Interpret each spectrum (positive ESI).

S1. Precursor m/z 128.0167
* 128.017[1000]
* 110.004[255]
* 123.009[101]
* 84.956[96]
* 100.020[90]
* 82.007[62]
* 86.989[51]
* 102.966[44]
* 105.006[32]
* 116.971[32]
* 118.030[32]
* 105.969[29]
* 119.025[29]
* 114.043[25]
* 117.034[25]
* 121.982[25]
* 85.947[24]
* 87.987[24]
Ion formula C5H6NOS+; adduct and structure open. A better scan would help confirm this. tR 11 s.

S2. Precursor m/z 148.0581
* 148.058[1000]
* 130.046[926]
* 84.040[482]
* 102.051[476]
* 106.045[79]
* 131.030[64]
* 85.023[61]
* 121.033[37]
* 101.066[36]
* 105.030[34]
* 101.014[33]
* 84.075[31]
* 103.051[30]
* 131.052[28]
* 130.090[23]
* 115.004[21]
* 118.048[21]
Ion formula C3H11NNaO4+; adduct and structure open. This ion alone may not settle the call. tR 17 s.

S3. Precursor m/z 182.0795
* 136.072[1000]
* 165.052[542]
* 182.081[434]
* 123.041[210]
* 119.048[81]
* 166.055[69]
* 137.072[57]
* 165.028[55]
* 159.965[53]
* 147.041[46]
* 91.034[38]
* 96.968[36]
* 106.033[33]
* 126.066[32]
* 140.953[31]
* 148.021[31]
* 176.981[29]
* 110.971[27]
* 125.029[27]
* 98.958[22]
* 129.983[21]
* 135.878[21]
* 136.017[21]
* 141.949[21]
Ion formula C9H12NO3+; adduct and structure open. A better scan would help confirm this. tR 18 s.

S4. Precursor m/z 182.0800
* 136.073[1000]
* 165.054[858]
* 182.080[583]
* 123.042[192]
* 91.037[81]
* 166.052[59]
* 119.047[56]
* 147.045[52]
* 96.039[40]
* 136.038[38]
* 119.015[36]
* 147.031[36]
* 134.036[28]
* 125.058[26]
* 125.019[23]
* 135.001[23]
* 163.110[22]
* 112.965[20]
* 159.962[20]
Ion formula C9H12NO3+; adduct and structure open. A better scan would help confirm this. tR 19 s.
Assigned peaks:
- 119.047: C8H7O+
- 123.042: C7H7O2+
- 165.054: C9H9O3+
- 182.080: C9H12NO3+ precursor

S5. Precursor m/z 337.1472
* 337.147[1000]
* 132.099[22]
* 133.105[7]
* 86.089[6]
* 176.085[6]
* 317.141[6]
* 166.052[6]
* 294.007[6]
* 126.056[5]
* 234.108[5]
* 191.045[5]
Neutral losses: HF to 317.141. By mass alone: 126.056 C6H8NO2+. tR 25 s.

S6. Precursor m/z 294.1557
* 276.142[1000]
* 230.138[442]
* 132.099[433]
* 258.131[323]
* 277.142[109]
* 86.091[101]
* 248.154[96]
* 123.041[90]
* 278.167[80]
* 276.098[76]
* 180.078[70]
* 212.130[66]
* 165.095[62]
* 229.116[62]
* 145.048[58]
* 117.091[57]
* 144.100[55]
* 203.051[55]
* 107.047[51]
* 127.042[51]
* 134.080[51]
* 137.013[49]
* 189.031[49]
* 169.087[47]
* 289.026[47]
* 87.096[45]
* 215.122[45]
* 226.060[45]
Ion C12H24NO7+, likely [M+H]+ of C12H23NO7; structure open. tR 25 s.
Assigned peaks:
- 117.091: C6H13O2+
- 134.080: C5H12NO3+
- 144.100: C7H14NO2+
- 145.048: C6H9O4+
- 169.087: C9H13O3+
- 230.138: C11H20NO4+
- 258.131: C12H20NO5+
- 276.142: C12H22NO6+

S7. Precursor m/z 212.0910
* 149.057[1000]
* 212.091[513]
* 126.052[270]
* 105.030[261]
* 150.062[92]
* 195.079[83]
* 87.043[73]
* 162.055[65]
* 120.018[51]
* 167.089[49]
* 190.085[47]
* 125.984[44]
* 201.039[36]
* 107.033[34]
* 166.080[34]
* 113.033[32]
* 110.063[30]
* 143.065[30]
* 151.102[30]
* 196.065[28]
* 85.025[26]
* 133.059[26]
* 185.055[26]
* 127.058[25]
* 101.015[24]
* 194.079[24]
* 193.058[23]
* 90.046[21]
Tentative composition C10H14NO4+. Much of the strong signal is not assigned to this ion. tR 27 s.

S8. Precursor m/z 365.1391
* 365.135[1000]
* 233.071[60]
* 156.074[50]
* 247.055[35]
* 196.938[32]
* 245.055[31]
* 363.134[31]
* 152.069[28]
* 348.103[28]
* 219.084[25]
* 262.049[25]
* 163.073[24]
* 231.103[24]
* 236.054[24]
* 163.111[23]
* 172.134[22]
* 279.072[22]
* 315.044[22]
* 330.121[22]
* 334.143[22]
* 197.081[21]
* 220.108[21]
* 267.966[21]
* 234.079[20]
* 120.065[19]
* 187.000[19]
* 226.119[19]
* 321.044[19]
Ion formula C20H22NaO5+; adduct and structure open. This ion alone may not settle the call. tR 27 s.

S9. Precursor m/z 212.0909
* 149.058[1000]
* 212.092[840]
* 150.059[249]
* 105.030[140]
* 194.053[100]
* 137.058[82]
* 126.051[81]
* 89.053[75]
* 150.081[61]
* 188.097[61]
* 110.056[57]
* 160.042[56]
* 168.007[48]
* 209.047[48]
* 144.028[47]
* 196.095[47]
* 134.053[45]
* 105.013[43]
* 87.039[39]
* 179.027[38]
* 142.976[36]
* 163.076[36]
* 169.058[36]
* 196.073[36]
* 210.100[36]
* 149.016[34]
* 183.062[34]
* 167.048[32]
Ion C10H14NO4+, likely [M+NH4]+ of C10H10O4; structure open. tR 27 s.
Assigned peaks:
- 137.058: C8H9O2+
- 149.058: C9H9O2+
- 212.092: C10H14NO4+ precursor
Candidates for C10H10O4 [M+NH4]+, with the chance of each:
- 2-formyloxyethyl benzoate, O=COCCOC(=O)c1ccccc1 (in silico) 19%
- none of these 81%

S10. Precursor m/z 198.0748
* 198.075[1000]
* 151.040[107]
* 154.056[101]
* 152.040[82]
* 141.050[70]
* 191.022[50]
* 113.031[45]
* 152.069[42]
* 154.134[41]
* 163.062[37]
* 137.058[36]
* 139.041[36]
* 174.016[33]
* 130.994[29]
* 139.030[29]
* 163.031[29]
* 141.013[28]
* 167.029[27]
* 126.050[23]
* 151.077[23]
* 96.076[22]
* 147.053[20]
Ion formula C9H12NO4+; adduct and structure open. A better scan would help confirm this. tR 28 s.

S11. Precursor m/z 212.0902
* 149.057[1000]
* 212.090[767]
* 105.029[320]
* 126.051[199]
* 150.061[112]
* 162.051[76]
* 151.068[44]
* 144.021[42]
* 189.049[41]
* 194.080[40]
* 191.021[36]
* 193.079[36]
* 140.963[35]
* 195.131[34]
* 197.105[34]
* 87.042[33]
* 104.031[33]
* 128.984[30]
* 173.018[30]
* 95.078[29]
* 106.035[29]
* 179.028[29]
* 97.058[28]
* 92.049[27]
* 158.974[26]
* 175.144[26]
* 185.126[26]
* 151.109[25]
Ion C10H14NO4+, likely [M+NH4]+ of C10H10O4; structure open. Much of the strong signal is not assigned to this ion. tR 29 s.

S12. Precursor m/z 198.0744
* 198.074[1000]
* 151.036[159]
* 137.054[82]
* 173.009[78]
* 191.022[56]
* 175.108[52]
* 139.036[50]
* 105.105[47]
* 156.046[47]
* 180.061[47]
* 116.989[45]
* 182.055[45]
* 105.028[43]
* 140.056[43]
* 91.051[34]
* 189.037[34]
Ion formula C9H12NO4+; adduct and structure open. A better scan would help confirm this. tR 30 s.

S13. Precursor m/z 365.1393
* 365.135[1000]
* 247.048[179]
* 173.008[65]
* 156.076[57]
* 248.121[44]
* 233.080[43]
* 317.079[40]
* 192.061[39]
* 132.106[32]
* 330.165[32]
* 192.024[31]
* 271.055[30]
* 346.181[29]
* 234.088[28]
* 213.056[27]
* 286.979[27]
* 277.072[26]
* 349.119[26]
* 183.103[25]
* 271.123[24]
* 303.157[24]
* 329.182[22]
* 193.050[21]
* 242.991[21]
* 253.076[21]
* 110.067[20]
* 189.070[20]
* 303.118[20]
Tentative composition C20H22NaO5+. This ion alone may not settle the call. tR 31 s.

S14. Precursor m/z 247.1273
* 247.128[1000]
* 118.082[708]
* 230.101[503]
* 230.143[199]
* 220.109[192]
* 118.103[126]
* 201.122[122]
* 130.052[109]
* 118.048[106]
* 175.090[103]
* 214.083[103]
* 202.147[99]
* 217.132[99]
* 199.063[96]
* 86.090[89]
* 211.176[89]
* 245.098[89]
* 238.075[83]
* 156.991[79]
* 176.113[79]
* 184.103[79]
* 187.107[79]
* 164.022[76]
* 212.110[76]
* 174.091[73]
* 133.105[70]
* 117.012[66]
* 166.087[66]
Ion formula C10H19N2O5+; adduct and structure open. A better scan would help confirm this. tR 34 s.

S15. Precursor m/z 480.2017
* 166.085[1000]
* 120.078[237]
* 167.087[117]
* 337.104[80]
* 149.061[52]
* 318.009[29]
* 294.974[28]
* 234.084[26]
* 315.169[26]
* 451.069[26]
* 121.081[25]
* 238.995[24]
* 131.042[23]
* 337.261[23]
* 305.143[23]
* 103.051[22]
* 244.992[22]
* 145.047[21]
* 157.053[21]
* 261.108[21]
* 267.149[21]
Formula candidates: C22H35NNaO7S+ (86% of fragment height). tR 34 s.

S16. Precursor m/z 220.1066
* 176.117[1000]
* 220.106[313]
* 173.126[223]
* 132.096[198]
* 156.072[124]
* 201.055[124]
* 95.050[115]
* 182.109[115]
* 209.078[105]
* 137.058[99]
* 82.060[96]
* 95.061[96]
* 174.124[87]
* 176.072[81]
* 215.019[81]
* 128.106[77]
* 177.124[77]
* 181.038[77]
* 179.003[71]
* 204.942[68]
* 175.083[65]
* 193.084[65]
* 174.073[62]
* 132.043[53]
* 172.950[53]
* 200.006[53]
Neutral losses: CO2 to 176.117. By mass alone: 95.061 C5H7N2+. Formula candidates: C11H14N3O2+ (40% of fragment height). tR 38 s.

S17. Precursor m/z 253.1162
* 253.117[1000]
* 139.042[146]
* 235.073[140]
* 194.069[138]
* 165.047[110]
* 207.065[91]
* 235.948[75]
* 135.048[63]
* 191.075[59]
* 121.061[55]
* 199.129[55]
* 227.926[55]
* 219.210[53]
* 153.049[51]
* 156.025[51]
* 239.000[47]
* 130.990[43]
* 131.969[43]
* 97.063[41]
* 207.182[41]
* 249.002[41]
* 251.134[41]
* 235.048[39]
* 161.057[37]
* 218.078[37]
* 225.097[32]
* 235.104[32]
Tentative composition C12H17N2O4+. A better scan would help confirm this. tR 44 s.

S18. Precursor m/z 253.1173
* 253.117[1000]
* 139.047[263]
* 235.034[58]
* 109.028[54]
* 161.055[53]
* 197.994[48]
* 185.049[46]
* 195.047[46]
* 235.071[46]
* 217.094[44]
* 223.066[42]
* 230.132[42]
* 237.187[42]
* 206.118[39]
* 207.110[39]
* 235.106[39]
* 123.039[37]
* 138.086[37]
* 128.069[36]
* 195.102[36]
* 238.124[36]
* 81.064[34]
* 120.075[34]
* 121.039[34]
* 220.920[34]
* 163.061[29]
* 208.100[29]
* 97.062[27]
Tentative composition C12H17N2O4+. A better scan would help confirm this. tR 44 s.

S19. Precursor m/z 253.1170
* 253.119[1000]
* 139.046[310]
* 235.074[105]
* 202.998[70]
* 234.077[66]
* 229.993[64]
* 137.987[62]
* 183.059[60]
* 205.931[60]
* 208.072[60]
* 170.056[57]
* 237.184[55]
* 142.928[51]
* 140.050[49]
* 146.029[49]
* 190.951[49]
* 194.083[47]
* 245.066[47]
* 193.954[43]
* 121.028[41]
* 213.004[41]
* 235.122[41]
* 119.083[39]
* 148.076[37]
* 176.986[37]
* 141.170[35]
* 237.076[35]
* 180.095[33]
Tentative composition C12H17N2O4+. A better scan would help confirm this. tR 45 s.

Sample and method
Source: Homo sapiens
Instrument: maXis
Clinical group: healthy
Material: skin
Project: DrugMetabolism
Accession: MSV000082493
